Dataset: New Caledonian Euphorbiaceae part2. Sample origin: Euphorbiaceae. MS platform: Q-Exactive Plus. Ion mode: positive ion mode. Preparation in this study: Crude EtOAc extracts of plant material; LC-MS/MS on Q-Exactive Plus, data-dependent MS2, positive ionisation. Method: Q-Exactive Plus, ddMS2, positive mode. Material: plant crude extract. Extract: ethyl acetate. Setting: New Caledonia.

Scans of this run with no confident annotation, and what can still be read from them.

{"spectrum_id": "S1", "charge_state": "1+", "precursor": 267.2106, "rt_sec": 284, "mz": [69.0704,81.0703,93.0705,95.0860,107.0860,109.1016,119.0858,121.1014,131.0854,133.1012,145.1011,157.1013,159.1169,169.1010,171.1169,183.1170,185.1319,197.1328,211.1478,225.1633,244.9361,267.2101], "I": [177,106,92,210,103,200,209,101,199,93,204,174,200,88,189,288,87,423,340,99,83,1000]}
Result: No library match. No confident formula. Small ions: 171.1169 C13H15+, 169.1010 C13H13+, 159.1169 C12H15+, 157.1013 C12H13+, 145.1011 C11H13+, 133.1012 C10H13+, 131.0854 C10H11+, 119.0858 C9H11+, 109.1016 C8H13+, 107.0860 C8H11+, 95.0860 C7H11+, 93.0705 C7H9+, 81.0703 C6H9+, 69.0704 C5H9+.

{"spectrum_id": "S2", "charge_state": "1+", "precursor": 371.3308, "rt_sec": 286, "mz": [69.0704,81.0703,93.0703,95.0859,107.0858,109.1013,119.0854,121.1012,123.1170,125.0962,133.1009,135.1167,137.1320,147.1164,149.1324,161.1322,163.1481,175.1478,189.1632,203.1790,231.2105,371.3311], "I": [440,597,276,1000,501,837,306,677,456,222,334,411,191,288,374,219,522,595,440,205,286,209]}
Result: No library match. No confident formula. Small ions: 163.1481 C12H19+, 161.1322 C12H17+, 149.1324 C11H17+, 135.1167 C10H15+, 133.1009 C10H13+, 125.0962 C8H13O+, 123.1170 C9H15+, 119.0854 C9H11+, 109.1013 C8H13+, 107.0858 C8H11+, 95.0859 C7H11+, 93.0703 C7H9+, 81.0703 C6H9+, 69.0704 C5H9+.

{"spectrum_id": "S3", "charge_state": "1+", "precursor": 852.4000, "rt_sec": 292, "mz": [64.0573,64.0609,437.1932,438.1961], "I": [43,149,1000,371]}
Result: Ion formula probably C48H60NaO12+. What was isolated is the M+1 isotope of that ion. (p = 0.68)

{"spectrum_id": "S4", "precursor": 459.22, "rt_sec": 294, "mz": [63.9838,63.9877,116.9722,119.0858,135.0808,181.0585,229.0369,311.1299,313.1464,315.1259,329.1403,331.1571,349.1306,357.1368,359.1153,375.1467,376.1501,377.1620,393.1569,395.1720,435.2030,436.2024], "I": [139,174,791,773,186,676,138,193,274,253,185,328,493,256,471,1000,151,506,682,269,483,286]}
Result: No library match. No confident formula. Small ions: 135.0808 C9H11O+, 119.0858 C9H11+.

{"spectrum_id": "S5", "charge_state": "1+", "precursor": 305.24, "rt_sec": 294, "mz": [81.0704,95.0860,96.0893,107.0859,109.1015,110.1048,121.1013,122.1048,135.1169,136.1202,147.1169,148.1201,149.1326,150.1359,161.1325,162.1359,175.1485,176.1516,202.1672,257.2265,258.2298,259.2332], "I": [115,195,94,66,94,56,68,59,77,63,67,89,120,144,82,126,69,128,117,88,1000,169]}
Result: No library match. No confident formula. Small ions: 95.0860 C7H11+, 81.0704 C6H9+.

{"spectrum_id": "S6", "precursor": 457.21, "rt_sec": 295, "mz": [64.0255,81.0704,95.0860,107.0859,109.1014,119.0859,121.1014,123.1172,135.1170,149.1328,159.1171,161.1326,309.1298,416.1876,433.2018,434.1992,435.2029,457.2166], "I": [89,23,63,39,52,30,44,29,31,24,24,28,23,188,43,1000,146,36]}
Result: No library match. No confident formula. Small ions: 109.1014 C8H13+, 95.0860 C7H11+.

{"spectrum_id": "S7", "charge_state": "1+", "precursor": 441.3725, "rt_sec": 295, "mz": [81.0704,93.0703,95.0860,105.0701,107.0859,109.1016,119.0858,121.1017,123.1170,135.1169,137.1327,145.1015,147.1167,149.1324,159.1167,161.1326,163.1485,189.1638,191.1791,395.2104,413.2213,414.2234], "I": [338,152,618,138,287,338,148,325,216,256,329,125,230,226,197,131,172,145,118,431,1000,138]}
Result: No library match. No confident formula. Small ions: 163.1485 C12H19+, 161.1326 C12H17+, 159.1167 C12H15+, 149.1324 C11H17+, 147.1167 C11H15+, 145.1015 C11H13+, 137.1327 C10H17+, 135.1169 C10H15+, 123.1170 C9H15+, 119.0858 C9H11+, 109.1016 C8H13+, 107.0859 C8H11+, 105.0701 C8H9+, 95.0860 C7H11+, 93.0703 C7H9+, 81.0704 C6H9+.

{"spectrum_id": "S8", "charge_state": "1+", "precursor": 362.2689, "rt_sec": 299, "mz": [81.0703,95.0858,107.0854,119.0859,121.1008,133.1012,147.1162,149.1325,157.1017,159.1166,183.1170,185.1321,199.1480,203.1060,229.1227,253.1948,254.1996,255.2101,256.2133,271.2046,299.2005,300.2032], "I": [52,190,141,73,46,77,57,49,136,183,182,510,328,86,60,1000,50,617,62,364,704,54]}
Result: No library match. No confident formula. Small ions: 159.1166 C12H15+, 157.1017 C12H13+, 133.1012 C10H13+, 119.0859 C9H11+, 107.0854 C8H11+, 95.0858 C7H11+, 81.0703 C6H9+.

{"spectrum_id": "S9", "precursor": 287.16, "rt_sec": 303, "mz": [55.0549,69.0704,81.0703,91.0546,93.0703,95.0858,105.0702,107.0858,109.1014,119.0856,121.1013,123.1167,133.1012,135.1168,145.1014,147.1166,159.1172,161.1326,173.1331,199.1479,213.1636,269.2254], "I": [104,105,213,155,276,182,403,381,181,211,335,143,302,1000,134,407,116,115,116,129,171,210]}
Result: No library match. No confident formula. Small ions: 173.1331 C13H17+, 161.1326 C12H17+, 159.1172 C12H15+, 147.1166 C11H15+, 145.1014 C11H13+, 135.1168 C10H15+, 133.1012 C10H13+, 123.1167 C9H15+, 119.0856 C9H11+, 109.1014 C8H13+, 107.0858 C8H11+, 105.0702 C8H9+, 95.0858 C7H11+, 93.0703 C7H9+, 91.0546 C7H7+, 81.0703 C6H9+, 69.0704 C5H9+, 55.0549 C4H7+. Often a marker: 91.0546 (benzyl or tropylium); isomers are possible.

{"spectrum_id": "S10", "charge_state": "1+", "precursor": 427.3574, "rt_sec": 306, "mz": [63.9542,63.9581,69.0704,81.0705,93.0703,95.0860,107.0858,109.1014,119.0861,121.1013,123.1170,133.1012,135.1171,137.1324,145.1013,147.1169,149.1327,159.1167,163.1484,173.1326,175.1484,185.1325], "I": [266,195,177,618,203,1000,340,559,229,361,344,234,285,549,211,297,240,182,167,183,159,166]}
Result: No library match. No confident formula. Small ions: 173.1326 C13H17+, 163.1484 C12H19+, 159.1167 C12H15+, 149.1327 C11H17+, 147.1169 C11H15+, 145.1013 C11H13+, 137.1324 C10H17+, 135.1171 C10H15+, 133.1012 C10H13+, 123.1170 C9H15+, 119.0861 C9H11+, 109.1014 C8H13+, 107.0858 C8H11+, 95.0860 C7H11+, 93.0703 C7H9+, 81.0705 C6H9+, 69.0704 C5H9+.

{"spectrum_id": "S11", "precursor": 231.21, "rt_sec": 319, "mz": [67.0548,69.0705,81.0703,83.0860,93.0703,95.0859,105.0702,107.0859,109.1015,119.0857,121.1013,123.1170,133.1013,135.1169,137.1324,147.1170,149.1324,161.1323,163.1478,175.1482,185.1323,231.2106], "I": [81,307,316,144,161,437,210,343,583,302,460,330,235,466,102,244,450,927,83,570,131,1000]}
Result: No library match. No confident formula. Small ions: 163.1478 C12H19+, 161.1323 C12H17+, 149.1324 C11H17+, 147.1170 C11H15+, 137.1324 C10H17+, 135.1169 C10H15+, 133.1013 C10H13+, 123.1170 C9H15+, 119.0857 C9H11+, 109.1015 C8H13+, 107.0859 C8H11+, 105.0702 C8H9+, 95.0859 C7H11+, 93.0703 C7H9+, 83.0860 C6H11+, 81.0703 C6H9+, 69.0705 C5H9+, 67.0548 C5H7+.

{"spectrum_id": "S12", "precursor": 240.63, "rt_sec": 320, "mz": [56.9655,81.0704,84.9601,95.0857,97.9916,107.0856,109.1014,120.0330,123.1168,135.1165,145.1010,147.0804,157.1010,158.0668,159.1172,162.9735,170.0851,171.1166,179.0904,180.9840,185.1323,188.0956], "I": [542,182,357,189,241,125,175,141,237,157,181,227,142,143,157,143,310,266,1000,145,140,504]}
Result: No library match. No confident formula.

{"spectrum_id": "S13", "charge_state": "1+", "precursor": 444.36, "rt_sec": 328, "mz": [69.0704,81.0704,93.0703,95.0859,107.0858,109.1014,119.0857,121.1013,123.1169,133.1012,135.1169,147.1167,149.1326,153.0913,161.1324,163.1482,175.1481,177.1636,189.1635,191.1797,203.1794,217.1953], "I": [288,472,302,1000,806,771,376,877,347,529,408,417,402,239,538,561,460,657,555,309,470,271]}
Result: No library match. No confident formula. Small ions: 163.1482 C12H19+, 161.1324 C12H17+, 153.0913 C9H13O2+, 149.1326 C11H17+, 147.1167 C11H15+, 135.1169 C10H15+, 133.1012 C10H13+, 123.1169 C9H15+, 119.0857 C9H11+, 109.1014 C8H13+, 107.0858 C8H11+, 95.0859 C7H11+, 93.0703 C7H9+, 81.0704 C6H9+, 69.0704 C5H9+.

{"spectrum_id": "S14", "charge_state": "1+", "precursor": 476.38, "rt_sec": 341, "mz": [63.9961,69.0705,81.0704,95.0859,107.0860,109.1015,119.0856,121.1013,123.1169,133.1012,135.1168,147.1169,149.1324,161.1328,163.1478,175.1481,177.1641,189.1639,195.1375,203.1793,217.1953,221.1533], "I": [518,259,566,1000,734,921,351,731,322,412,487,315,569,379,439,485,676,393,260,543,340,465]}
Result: The ion is C30H51O4+. What was isolated is the M+1 isotope of that ion. (p = 0.91)

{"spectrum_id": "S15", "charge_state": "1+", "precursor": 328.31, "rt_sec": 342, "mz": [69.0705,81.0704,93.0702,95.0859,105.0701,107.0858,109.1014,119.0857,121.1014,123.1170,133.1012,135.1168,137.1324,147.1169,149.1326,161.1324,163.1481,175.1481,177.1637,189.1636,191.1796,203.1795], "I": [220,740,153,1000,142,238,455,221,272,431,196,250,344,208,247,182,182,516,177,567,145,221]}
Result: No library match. No confident formula. Small ions: 123.1170 C9H15+, 119.0857 C9H11+, 109.1014 C8H13+, 107.0858 C8H11+, 105.0701 C8H9+, 95.0859 C7H11+, 93.0702 C7H9+, 81.0704 C6H9+, 69.0705 C5H9+.
